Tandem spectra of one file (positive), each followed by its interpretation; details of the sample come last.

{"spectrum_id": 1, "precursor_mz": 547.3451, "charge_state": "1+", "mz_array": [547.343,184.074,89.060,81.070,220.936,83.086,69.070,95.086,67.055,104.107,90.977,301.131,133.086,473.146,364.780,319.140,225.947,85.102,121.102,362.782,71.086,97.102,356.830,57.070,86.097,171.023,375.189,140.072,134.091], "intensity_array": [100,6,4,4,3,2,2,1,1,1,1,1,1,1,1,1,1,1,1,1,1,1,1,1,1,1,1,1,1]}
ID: Fragments with one fitting formula: 140.072 C7H10NO2+, 133.086 C6H13O3+, 121.102 C9H13+, 104.107 C5H14NO+, 97.102 C7H13+, 95.086 C7H11+, 89.060 C4H9O2+, 86.097 C5H12N+, 85.102 C6H13+, 83.086 C6H11+, 81.070 C6H9+, 71.086 C5H11+, 69.070 C5H9+, 67.055 C5H7+, 57.070 C4H9+. Possible markers: 133.086 (polyethylene glycol unit), 104.107 (choline), 89.060 (polyethylene glycol unit). RT 2230 s.

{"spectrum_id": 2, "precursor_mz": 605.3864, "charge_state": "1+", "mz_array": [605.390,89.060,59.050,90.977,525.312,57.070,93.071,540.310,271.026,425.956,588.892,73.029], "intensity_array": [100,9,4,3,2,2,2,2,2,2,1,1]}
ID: Fragments with one fitting formula: 89.060 C4H9O2+, 73.029 C3H5O2+, 59.050 C3H7O+, 57.070 C4H9+. Possible markers: 89.060 (polyethylene glycol unit). RT 2224 s.

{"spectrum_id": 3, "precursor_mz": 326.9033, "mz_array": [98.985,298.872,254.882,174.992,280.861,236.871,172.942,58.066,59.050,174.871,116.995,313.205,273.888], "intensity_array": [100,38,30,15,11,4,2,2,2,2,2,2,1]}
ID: Likely inorganic or metal-containing ion. Confidence 0.80. RT 2229 s.

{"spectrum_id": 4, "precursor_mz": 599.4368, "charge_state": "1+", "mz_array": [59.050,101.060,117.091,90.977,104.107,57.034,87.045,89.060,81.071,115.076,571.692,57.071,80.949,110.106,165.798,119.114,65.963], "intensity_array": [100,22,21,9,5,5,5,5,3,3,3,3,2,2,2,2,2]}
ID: Tentatively CC(O)COC(C)COC(C)COC(C)COC(C)COCC(C)OCC(C)OCC(C)OCC(C)OCC(C)O or a related isomer (C30H62O11, [M+H]+). Likely class: Organooxygen compounds. Confidence 0.52. RT 2213 s.
Candidates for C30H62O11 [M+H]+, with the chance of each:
30% PPG (10), CC(O)COC(C)COC(C)COC(C)COC(C)COC(C)COC(C)COC(C)COC(C)COC(C)CO
13% CC(O)COC(C)COC(C)COC(C)COC(C)COCC(C)OCC(C)OCC(C)OCC(C)OCC(C)O
57% something else
Assigned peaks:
117.091 C6H13O2+
101.060 C5H9O2+
89.060 C4H9O2+
87.045 C4H7O2+
59.050 C3H7O+
57.034 C3H5O+

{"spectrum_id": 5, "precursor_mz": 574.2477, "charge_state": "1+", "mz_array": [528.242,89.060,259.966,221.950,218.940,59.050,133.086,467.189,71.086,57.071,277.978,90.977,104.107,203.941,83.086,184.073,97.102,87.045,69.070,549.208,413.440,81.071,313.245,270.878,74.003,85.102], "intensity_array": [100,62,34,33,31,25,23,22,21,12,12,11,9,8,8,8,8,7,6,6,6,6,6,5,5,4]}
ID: Best ion formula, uncertain: C22H36N7O11+. The call may need more than this one scan. Confidence 0.52. RT 2222 s.
Assigned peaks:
528.242 C21H34N7O9+ loss of CH2O2
467.189 C19H27N6O8+
133.086 C6H13O3+
104.107 C5H14NO+
97.102 C7H13+
89.060 C4H9O2+
87.045 C4H7O2+
85.102 C6H13+
83.086 C6H11+
81.071 C6H9+
71.086 C5H11+
69.070 C5H9+
59.050 C3H7O+
57.071 C4H9+

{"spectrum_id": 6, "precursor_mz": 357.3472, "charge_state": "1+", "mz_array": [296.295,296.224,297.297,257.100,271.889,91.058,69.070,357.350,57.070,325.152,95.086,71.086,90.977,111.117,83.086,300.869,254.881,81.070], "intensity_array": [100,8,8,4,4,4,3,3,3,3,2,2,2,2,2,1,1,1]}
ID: Best ion formula, uncertain: C21H45N2O2+. RT 2221 s.

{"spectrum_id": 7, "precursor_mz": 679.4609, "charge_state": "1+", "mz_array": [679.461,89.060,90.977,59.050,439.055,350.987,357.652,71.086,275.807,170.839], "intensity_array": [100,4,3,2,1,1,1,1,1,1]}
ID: The ion is C33H68NaO12+. Another ion of the same compound would help confirm this. RT 2212 s.

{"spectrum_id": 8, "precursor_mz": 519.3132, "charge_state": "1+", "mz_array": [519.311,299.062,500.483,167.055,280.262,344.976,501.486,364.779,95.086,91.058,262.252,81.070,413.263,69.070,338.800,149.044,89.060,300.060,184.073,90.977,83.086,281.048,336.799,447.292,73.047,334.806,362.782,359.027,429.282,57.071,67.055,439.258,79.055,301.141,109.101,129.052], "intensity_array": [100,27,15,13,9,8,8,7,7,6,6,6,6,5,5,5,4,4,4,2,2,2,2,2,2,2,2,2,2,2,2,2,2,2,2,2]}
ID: Likely siloxane background ion. This scan alone may not settle the call. Confidence 0.93. RT 2224 s.

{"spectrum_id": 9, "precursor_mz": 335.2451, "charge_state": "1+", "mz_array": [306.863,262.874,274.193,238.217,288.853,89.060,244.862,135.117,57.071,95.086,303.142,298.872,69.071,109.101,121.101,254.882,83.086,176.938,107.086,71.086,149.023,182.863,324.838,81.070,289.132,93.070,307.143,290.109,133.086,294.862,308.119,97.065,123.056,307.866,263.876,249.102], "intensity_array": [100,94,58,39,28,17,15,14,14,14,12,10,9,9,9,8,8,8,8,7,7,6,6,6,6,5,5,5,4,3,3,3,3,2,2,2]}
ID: Fragments with one fitting formula: 135.117 C10H15+, 121.101 C9H13+, 109.101 C8H13+, 107.086 C8H11+, 95.086 C7H11+, 93.070 C7H9+, 89.060 C4H9O2+, 83.086 C6H11+, 81.070 C6H9+, 71.086 C5H11+, 69.071 C5H9+. Possible markers: 89.060 (polyethylene glycol unit). RT 2222 s.

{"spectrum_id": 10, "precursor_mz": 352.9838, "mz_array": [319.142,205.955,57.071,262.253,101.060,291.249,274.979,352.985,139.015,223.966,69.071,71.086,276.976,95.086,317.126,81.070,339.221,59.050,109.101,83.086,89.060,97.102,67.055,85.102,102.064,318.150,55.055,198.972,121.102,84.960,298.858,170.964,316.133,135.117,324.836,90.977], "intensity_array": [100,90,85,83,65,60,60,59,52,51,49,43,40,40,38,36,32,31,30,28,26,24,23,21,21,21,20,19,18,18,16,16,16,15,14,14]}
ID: Fragments with one fitting formula: 135.117 C10H15+, 121.102 C9H13+, 109.101 C8H13+, 101.060 C5H9O2+, 97.102 C7H13+, 95.086 C7H11+, 89.060 C4H9O2+, 85.102 C6H13+, 83.086 C6H11+, 81.070 C6H9+, 71.086 C5H11+, 69.071 C5H9+. Possible markers: 89.060 (polyethylene glycol unit). RT 2230 s.

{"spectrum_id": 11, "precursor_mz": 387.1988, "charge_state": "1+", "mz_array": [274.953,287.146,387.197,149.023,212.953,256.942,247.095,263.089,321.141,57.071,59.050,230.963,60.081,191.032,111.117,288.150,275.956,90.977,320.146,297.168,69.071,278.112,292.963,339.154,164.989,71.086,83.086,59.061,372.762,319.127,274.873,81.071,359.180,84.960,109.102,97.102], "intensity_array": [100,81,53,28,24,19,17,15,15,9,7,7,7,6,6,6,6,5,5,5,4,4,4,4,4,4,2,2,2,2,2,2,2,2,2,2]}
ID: Fragments with one fitting formula: 149.023 C8H5O3+, 111.117 C8H15+. Possible markers: 149.023 (phthalate). RT 2231 s.

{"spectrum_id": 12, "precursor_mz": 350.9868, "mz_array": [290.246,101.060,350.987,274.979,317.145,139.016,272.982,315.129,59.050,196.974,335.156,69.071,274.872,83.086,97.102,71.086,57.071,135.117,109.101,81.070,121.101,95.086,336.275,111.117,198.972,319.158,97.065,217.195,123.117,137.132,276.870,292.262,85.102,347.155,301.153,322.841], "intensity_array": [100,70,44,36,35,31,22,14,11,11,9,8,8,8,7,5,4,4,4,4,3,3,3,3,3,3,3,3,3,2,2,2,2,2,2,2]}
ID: Best ion formula, uncertain: C9H18Cl3NaO4P+. What was isolated is the M+2 isotope of that ion. RT 2233 s.

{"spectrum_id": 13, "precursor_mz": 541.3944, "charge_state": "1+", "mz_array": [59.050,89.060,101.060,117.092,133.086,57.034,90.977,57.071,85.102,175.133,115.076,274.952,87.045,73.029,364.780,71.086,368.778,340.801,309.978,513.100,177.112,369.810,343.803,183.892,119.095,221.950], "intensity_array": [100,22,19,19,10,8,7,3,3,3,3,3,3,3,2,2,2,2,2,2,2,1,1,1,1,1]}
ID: [M+H]+ of C27H56O10; best candidate, uncertain: PPG (9), CC(O)COC(C)COC(C)COC(C)COC(C)COC(C)COC(C)COC(C)COC(C)CO. Likely class: Organooxygen compounds. Confidence 0.62. RT 2223 s.
Candidates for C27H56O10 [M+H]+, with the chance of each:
62% PPG (9), CC(O)COC(C)COC(C)COC(C)COC(C)COC(C)COC(C)COC(C)COC(C)CO
38% something else
Assigned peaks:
133.086 C6H13O3+
117.092 C6H13O2+
101.060 C5H9O2+
89.060 C4H9O2+
59.050 C3H7O+
57.034 C3H5O+

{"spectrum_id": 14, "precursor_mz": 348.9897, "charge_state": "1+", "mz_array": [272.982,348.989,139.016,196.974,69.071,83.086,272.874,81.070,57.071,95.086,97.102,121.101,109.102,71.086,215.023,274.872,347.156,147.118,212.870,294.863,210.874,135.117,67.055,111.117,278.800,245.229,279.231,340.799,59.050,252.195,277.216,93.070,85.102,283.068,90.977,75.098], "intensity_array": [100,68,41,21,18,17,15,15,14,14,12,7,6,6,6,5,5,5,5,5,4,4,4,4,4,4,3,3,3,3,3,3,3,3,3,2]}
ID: The ion is C9H18Cl3NaO4P+. RT 2214 s.

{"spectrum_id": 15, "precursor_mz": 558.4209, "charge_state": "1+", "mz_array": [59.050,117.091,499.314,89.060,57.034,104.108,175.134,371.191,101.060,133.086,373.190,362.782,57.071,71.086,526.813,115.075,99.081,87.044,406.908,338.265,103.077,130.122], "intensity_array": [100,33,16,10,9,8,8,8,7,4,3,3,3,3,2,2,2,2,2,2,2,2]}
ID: Likely PPG (9), CC(O)COC(C)COC(C)COC(C)COC(C)COC(C)COC(C)COC(C)COC(C)CO (C27H56O10, [M+NH4]+). Likely class: Organooxygen compounds. Confidence 0.87. RT 2224 s.
Candidates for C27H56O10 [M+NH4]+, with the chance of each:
87% PPG (9), CC(O)COC(C)COC(C)COC(C)COC(C)COC(C)COC(C)COC(C)COC(C)CO
13% something else
Assigned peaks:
175.134 C9H19O3+
133.086 C6H13O3+
117.091 C6H13O2+
101.060 C5H9O2+
89.060 C4H9O2+ from *COC(C)CO
59.050 C3H7O+
57.034 C3H5O+

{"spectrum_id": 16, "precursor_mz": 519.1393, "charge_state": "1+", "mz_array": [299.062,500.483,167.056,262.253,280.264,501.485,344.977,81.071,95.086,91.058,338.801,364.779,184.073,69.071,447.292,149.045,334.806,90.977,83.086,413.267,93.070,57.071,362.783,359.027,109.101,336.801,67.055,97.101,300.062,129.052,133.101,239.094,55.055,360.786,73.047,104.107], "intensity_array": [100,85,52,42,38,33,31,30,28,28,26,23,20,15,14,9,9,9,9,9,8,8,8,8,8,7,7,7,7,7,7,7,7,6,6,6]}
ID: Likely metal adduct ion. Confidence 0.80. RT 2232 s.

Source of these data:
Source: Bathymodiolus gladius
Mass spectrometer: Q Exactive
Preparation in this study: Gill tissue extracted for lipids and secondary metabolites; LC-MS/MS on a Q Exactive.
Sample: material: gill tissue
Project: Bathymodiolus comp
Keywords: metabolomics
Accession: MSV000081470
